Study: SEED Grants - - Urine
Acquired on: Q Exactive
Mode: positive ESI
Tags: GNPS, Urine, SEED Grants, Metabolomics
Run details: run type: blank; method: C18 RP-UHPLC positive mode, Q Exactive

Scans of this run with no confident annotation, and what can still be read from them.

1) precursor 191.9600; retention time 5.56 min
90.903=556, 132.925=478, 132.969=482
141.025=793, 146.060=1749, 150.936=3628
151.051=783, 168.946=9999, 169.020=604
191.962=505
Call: Likely inorganic or metal-containing ion. A better scan would help confirm this.

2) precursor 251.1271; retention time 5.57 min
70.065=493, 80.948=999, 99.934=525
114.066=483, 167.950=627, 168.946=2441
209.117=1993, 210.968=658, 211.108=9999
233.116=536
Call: Tentative composition C14H19O4+. A better scan would help confirm this. Much of the strong signal is not assigned to this ion.

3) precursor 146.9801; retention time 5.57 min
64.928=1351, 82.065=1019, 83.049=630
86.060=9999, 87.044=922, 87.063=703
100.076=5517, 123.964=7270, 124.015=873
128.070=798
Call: Not annotated.
